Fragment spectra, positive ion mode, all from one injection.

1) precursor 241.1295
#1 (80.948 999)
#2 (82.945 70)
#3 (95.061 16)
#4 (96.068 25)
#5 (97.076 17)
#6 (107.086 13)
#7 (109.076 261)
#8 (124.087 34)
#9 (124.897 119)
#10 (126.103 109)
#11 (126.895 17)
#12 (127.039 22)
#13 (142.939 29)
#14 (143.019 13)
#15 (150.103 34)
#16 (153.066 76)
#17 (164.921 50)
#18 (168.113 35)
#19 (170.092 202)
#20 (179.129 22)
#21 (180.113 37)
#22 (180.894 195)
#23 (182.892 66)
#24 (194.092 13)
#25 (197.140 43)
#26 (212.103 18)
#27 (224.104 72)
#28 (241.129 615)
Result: Ion formula C10H17N4O3+; adduct and structure open. Some main peaks are unassigned, so the spectrum may be mixed. Retention 38 s.

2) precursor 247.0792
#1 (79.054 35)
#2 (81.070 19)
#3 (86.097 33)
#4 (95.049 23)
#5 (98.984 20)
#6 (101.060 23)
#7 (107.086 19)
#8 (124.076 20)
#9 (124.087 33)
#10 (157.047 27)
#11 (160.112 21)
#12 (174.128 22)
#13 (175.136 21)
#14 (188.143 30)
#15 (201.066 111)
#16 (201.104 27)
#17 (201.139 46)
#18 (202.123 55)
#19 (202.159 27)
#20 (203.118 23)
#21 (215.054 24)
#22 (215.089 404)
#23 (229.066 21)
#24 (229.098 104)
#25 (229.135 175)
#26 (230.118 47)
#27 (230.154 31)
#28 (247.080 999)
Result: Tentative composition C8H16NaO7+. Retention 42 s.

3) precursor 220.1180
#1 (83.049 27)
#2 (85.065 83) C5H9O+
#3 (86.096 29)
#4 (87.044 25)
#5 (90.055 999) C3H8NO2+
#6 (95.049 50) C6H7O+
#7 (97.065 22)
#8 (98.024 67) C4H4NO2+
#9 (103.075 64) C5H11O2+
#10 (111.045 24)
#11 (116.034 193) C4H6NO3+
#12 (124.076 141) C7H10NO+ (loss of C2H8O4)
#13 (142.086 83) C7H12NO2+ (loss of C2H6O3)
#14 (156.104 24)
#15 (160.099 39)
#16 (166.089 29)
#17 (167.074 32)
#18 (174.095 54)
#19 (174.115 36)
#20 (174.131 43)
#21 (175.090 36)
#22 (184.101 286)
#23 (185.085 38)
#24 (202.071 25)
#25 (202.091 90)
#26 (202.112 352)
#27 (202.126 104)
#28 (220.117 346) C9H18NO5+ (precursor)
Result: Likely pantothenic acid, CC(C)(CO)C(O)C(=O)NCCC(=O)O (C9H17NO5, [M+H]+). Retention 117 s.
Ranked candidates for C9H17NO5 [M+H]+: 0.83 pantothenic acid, CC(C)(CO)C(O)C(=O)NCCC(=O)O | 0.17 none of these

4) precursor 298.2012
#1 (87.044 185) C4H7O2+
#2 (89.060 22)
#3 (103.039 36) C4H7O3+
#4 (126.055 40) C6H8NO2+
#5 (133.086 23)
#6 (136.062 82)
#7 (157.050 32) C7H9O4+
#8 (168.102 42) C9H14NO2+
#9 (175.097 27) C8H15O4+
#10 (186.113 50) C9H16NO3+
#11 (220.096 27)
#12 (224.128 30) C12H18NO3+ (loss of C4H10O)
#13 (234.112 44)
#14 (234.185 102) C15H24NO+ (loss of CH2O2 + H2O)
#15 (235.112 22)
#16 (238.106 29)
#17 (252.122 40)
#18 (252.196 45) C15H26NO2+ (loss of CH2O2)
#19 (253.129 30)
#20 (262.070 22)
#21 (262.107 45)
#22 (280.082 41)
#23 (280.119 109)
#24 (280.157 26)
#25 (280.191 148) C16H26NO3+ (loss of H2O)
#26 (281.113 52)
#27 (281.148 25)
#28 (298.202 999) C16H28NO4+ (precursor)
Result: Tentative composition C16H28NO4+. This scan alone may not settle the call. Retention 152 s.

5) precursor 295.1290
#1 (84.045 175) C4H6NO+
#2 (119.086 31)
#3 (120.081 999) C8H10N+ phenylalanine immonium
#4 (121.065 32)
#5 (124.076 63) C7H10NO+
#6 (130.050 71) C5H8NO3+
#7 (131.049 53) C9H7O+
#8 (136.062 67)
#9 (136.076 65) C8H10NO+
#10 (145.101 31)
#11 (149.060 38)
#12 (150.078 484)
#13 (161.096 42) C11H13O+
#14 (162.041 35)
#15 (166.086 545) C9H12NO2+
#16 (186.092 103) C12H12NO+
#17 (189.090 41) C12H13O2+
#18 (203.106 30)
#19 (231.114 37)
#20 (232.097 120) C13H14NO3+ (loss of CH5NO2)
#21 (249.123 53) C13H17N2O3+ (loss of CH2O2)
#22 (250.108 42) C13H16NO4+ (loss of CH3NO)
#23 (250.144 106)
#24 (277.118 156) C14H17N2O4+ (loss of H2O)
#25 (277.154 147)
#26 (278.103 120) C14H16NO5+ (loss of NH3)
#27 (278.139 55)
#28 (295.130 366) C14H19N2O5+ (precursor)
Result: Likely Glutamylphenylalanine, NC(CCC(=O)NC(Cc1ccccc1)C(=O)O)C(=O)O (C14H18N2O5, [M+H]+). Class: Carboxylic acids and derivatives. Retention 186 s.
Ranked candidates for C14H18N2O5 [M+H]+: 0.77 Glutamylphenylalanine, NC(CCC(=O)NC(Cc1ccccc1)C(=O)O)C(=O)O | 0.23 none of these

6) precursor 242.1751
#1 (84.082 26)
#2 (85.090 46)
#3 (93.070 29)
#4 (95.049 15)
#5 (95.086 28)
#6 (98.096 15)
#7 (105.070 21)
#8 (107.086 35) C8H11+
#9 (109.065 15)
#10 (109.101 15)
#11 (114.092 17)
#12 (124.076 18)
#13 (133.101 24)
#14 (164.070 21)
#15 (168.065 16)
#16 (180.175 54) C12H22N+ (loss of CH2O3)
#17 (182.081 59)
#18 (192.065 28)
#19 (196.097 31)
#20 (196.170 748) C12H22NO+ (loss of CH2O2)
#21 (198.102 18)
#22 (207.102 20)
#23 (210.076 118)
#24 (224.092 38)
#25 (224.127 43)
#26 (224.161 21)
#27 (225.110 22)
#28 (242.175 999) C13H24NO3+ (precursor)
Result: Ion C13H24NO3+, likely [M+H]+ of C13H23NO3; structure open. Retention 225 s.

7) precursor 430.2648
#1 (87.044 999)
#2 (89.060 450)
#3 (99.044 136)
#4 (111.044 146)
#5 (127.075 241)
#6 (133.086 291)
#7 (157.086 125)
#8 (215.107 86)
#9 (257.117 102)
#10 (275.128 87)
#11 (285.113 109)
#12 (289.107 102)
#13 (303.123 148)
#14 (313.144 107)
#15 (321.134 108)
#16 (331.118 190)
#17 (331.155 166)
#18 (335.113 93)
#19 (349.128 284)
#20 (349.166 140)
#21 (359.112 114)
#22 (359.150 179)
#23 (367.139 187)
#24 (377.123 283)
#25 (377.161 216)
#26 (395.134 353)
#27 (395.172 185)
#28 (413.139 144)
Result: Ion C18H40NO10+, likely [M+NH4]+ of C18H36O10; structure open. Some main peaks are unassigned, so the spectrum may be mixed. Retention 281 s.

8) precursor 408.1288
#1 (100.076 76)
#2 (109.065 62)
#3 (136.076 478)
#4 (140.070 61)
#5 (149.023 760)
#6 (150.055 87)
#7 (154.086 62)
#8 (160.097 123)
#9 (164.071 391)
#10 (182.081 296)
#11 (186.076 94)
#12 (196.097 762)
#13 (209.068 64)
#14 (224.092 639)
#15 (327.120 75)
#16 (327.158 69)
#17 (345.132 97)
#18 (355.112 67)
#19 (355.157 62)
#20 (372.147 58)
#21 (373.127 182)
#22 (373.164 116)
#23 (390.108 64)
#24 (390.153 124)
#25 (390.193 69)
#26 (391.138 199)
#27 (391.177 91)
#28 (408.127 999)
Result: Ranked ion formulas (unconfirmed): C19H22NO9+ (score 0.89, explains 67%). Under C19H22NO9+: main product ions: 224.092 C11H14NO4+, 196.097 C10H14NO3+, 186.076 C8H12NO4+, 182.081 C9H12NO3+, 164.071 C9H10NO2+, 160.097 C7H14NO3+, 154.086 C8H12NO2+, 150.055 C8H8NO2+, 149.023 C8H5O3+, 109.065 C7H9O+. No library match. Retention 284 s.

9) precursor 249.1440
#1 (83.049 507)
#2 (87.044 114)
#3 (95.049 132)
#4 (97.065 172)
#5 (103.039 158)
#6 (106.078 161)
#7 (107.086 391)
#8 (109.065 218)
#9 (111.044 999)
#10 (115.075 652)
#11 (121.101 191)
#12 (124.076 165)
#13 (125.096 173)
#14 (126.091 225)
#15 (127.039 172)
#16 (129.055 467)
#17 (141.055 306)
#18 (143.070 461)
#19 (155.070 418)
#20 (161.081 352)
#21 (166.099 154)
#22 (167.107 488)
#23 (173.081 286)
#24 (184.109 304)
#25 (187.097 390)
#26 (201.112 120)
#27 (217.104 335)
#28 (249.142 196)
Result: Ranked ion formulas (unconfirmed): C10H21N2O5+ (score 0.83, explains 95%). Top candidate: [M+H]+ of C10H20N2O5. Under C10H21N2O5+: peaks explained: 187.097 C9H15O4+, 173.081 C8H13O4+, 161.081 C7H13O4+, 155.070 C8H11O3+, 143.070 C7H11O3+, 141.055 C7H9O3+, 129.055 C6H9O3+, 127.039 C6H7O3+, 126.091 C7H12NO+, 125.096 C8H13O+, 124.076 C7H10NO+, 121.101 C9H13+, 115.075 C6H11O2+, 111.044 C6H7O2+, 109.065 C7H9O+, 107.086 C8H11+, 103.039 C4H7O3+, 97.065 C6H9O+, 95.049 C6H7O+, 87.044 C4H7O2+, 83.049 C5H7O+. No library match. Retention 292 s.

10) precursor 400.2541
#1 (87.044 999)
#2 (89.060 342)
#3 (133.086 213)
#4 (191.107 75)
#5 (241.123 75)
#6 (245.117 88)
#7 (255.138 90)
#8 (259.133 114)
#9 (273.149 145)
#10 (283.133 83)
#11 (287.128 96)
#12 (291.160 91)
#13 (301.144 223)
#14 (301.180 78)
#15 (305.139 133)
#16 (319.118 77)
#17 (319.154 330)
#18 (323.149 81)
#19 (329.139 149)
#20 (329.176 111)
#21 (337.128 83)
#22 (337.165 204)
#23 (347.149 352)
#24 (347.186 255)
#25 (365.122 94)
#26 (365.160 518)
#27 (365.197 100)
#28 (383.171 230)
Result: Ion formula C17H38NO9+; adduct and structure open. This scan alone may not settle the call. Some main peaks are unassigned, so the spectrum may be mixed. Retention 348 s.

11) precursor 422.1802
#1 (87.044 813) C4H7O2+
#2 (89.060 353) C4H9O2+
#3 (102.055 506) C4H8NO2+
#4 (103.039 87) C4H7O3+
#5 (114.091 71) C6H12NO+
#6 (117.055 179) C5H9O3+
#7 (133.086 183) C6H13O3+
#8 (142.086 230) C7H12NO2+
#9 (149.023 466) C8H5O3+
#10 (157.086 60) C8H13O3+
#11 (160.097 46) C7H14NO3+
#12 (177.112 59) C8H17O4+
#13 (313.143 47)
#14 (323.126 48)
#15 (323.164 56)
#16 (341.137 91)
#17 (341.175 85)
#18 (359.148 87)
#19 (369.132 58)
#20 (369.169 93)
#21 (376.176 129)
#22 (387.142 154)
#23 (387.181 139)
#24 (394.186 172)
#25 (404.167 64) C19H27NNaO7+ (loss of H2O)
#26 (405.153 156) C19H26NaO8+ (loss of NH3)
#27 (405.192 82)
#28 (422.180 999) C19H29NNaO8+ (precursor)
Result: Tentative composition C19H29NNaO8+. Another ion of the same compound would help confirm this. Retention 351 s.

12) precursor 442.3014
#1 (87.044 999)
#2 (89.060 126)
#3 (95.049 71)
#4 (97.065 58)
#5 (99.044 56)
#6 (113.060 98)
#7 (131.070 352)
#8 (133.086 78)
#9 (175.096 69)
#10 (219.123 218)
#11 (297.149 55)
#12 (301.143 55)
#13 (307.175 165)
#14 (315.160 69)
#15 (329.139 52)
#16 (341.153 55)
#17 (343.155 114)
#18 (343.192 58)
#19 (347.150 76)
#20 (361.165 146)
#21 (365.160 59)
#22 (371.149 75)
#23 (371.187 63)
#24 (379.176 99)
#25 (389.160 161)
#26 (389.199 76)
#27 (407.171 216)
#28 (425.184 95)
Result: Small ions: 133.086 C6H13O3+, 131.070 C6H11O3+, 113.060 C6H9O2+, 99.044 C5H7O2+, 97.065 C6H9O+, 95.049 C6H7O+, 89.060 C4H9O2+, 87.044 C4H7O2+. Ranked ion formulas (unconfirmed): C20H44NO9+ (score 0.29, explains 47%). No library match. Retention 364 s.

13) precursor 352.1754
#1 (107.086 45) C8H11+
#2 (157.101 51) C12H13+
#3 (159.117 46) C12H15+
#4 (169.101 45) C13H13+
#5 (171.117 49) C13H15+
#6 (179.085 55) C14H11+
#7 (197.096 999)
#8 (215.108 100) C14H15O2+
#9 (225.128 77) C16H17O+
#10 (227.143 47) C16H19O+
#11 (229.123 62) C15H17O2+
#12 (243.138 113) C16H19O2+
#13 (245.154 50) C16H21O2+
#14 (253.122 83) C17H17O2+ (loss of CH9NO4)
#15 (257.154 45) C17H21O2+ (loss of CH5NO4)
#16 (271.133 600) C17H19O3+ (loss of CH7NO3)
#17 (271.169 92)
#18 (273.149 48) C17H21O3+ (loss of CH5NO3)
#19 (289.144 220) C17H21O4+ (loss of CH5NO2)
#20 (289.180 45)
#21 (299.128 114) C18H19O4+ (loss of 2 H2O + NH3)
#22 (299.165 109)
#23 (317.139 392) C18H21O5+ (loss of H2O + NH3)
#24 (317.175 178)
#25 (334.168 91)
#26 (335.149 510) C18H23O6+ (loss of NH3)
#27 (335.187 155)
#28 (352.177 161) C18H26NO6+ (precursor)
Result: Ion C18H26NO6+, likely [M+NH4]+ of C18H22O6; structure open. Retention 376 s.

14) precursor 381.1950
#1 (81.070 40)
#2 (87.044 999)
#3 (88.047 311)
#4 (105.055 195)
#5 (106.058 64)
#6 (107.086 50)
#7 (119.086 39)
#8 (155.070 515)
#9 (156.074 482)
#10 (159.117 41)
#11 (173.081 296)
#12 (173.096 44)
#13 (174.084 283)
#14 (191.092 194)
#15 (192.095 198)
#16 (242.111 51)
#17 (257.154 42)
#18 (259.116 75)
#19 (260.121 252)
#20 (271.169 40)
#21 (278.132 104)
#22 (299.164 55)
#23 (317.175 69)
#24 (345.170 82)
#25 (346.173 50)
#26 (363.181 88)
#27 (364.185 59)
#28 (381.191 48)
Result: [M+NH4]+ of C16H26O9; best candidate, uncertain: CC(O)CC(=O)OC(C)CC(=O)OC(C)CC(=O)OC(C)CC(=O)O. Class: Carboxylic acids and derivatives. What was isolated is the M+1 isotope of that ion. Retention 379 s.

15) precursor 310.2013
#1 (81.070 29) C6H9+
#2 (95.086 28) C7H11+
#3 (100.076 379) C5H10NO+
#4 (107.085 26) C8H11+
#5 (109.028 337) C6H5O2+
#6 (109.065 28) C7H9O+
#7 (123.044 77) C7H7O2+
#8 (127.076 29) C7H11O2+
#9 (128.107 513) C7H14NO+
#10 (133.101 30) C10H13+
#11 (144.102 55) C7H14NO2+
#12 (149.060 28) C9H9O2+
#13 (151.075 360) C9H11O2+
#14 (167.070 71) C9H11O3+
#15 (179.107 26) C11H15O2+
#16 (207.138 55) C13H19O2+
#17 (229.122 55) C15H17O2+ (loss of C2H11NO2)
#18 (233.117 35) C14H17O3+ (loss of C3H11NO)
#19 (247.133 52) C15H19O3+ (loss of C2H9NO)
#20 (257.117 67)
#21 (257.153 32) C17H21O2+ (loss of 2 H2O + NH3)
#22 (275.126 84)
#23 (275.162 52)
#24 (292.156 40)
#25 (292.195 28)
#26 (293.137 107)
#27 (293.173 52)
#28 (310.200 999) C17H28NO4+ (precursor)
Result: Tentatively 4-[3-(4-butoxyphenoxy)propyl]-4-oxidomorpholin-4-ium, CCCCOc1ccc(OCCC[N+]2([O-])CCOCC2)cc1 or a related isomer (C17H27NO4, [M+H]+). Class: Phenol ethers. Retention 418 s.
Ranked candidates for C17H27NO4 [M+H]+: 0.35 4-[3-(4-butoxyphenoxy)propyl]-4-oxidomorpholin-4-ium, CCCCOc1ccc(OCCC[N+]2([O-])CCOCC2)cc1 | 0.65 none of these

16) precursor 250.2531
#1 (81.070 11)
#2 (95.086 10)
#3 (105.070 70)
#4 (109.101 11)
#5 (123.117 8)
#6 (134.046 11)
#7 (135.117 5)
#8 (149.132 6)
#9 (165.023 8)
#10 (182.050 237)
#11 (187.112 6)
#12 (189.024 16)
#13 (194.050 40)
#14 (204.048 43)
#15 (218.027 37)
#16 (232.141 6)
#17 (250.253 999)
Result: Tentative composition C17H32N+. This scan alone may not settle the call. Retention 434 s.

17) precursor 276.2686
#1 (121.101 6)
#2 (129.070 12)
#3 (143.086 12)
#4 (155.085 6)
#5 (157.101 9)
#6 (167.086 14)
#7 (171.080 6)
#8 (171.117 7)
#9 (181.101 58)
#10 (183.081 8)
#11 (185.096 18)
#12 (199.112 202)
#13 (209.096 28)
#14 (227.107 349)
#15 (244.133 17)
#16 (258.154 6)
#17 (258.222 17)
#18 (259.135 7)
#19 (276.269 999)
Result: Tentative composition C19H34N+. This scan alone may not settle the call. Retention 470 s.

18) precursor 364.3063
#1 (75.044 163) C3H7O2+
#2 (85.101 73) C6H13+
#3 (86.060 40) C4H8NO+
#4 (88.076 404) C4H10NO+
#5 (89.079 66)
#6 (102.091 417) C5H12NO+
#7 (103.095 190)
#8 (104.096 38)
#9 (118.086 999) C5H12NO2+
#10 (120.102 857) C5H14NO2+
#11 (121.105 454)
#12 (122.081 292) C4H12NO3+
#13 (122.106 208)
#14 (130.087 54) C6H12NO2+
#15 (132.102 132) C6H14NO2+
#16 (133.106 45)
#17 (134.081 41) C5H12NO3+
#18 (217.123 71)
#19 (316.285 160) C18H38NO3+ (loss of CH4O2)
#20 (320.308 133)
Result: Tentative composition C19H42NO5+. Retention 560 s.
Ranked candidates for C19H41NO5 [M+H]+: 0.16 CCCCCCCCCCCCOCC(O)C[N+]([O-])(CCO)CCO | 0.03 CCCCCCCCCCCCOC(O)CC[N+]([O-])(CCO)CCO | 0.81 none of these

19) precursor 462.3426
#1 (81.070 17)
#2 (83.049 14)
#3 (86.097 41) C5H12N+
#4 (93.070 12)
#5 (95.049 15)
#6 (95.086 29)
#7 (101.060 28)
#8 (104.107 999) C5H14NO+
#9 (107.086 15)
#10 (109.065 16)
#11 (109.101 24)
#12 (111.044 63) C6H7O2+
#13 (119.086 15)
#14 (121.101 16)
#15 (129.055 36)
#16 (132.102 223) C6H14NO2+
#17 (133.101 13)
#18 (135.080 13)
#19 (145.101 12)
#20 (157.101 12)
#21 (169.086 19)
#22 (178.107 75) C7H16NO4+
#23 (187.097 124) C9H15O4+
#24 (241.143 77) C13H21O4+
#25 (245.138 75) C12H21O5+
#26 (373.186 31)
#27 (427.241 20)
#28 (462.340 893) C24H48NO7+ (precursor)
Result: Tentatively LDGCC 14:0, CCCCCCCCCCCCCC(=O)OCC(O)COC(OCC[N+](C)(C)C)C(=O)[O-] or a related isomer (C24H47NO7, [M+H]+). Retention 580 s.
Ranked candidates for C24H47NO7 [M+H]+: 0.43 LDGCC 14:0, CCCCCCCCCCCCCC(=O)OCC(O)COC(OCC[N+](C)(C)C)C(=O)[O-] | 0.57 none of these

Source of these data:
Source given for the study: environmental samples
Instrument: Q Exactive
Study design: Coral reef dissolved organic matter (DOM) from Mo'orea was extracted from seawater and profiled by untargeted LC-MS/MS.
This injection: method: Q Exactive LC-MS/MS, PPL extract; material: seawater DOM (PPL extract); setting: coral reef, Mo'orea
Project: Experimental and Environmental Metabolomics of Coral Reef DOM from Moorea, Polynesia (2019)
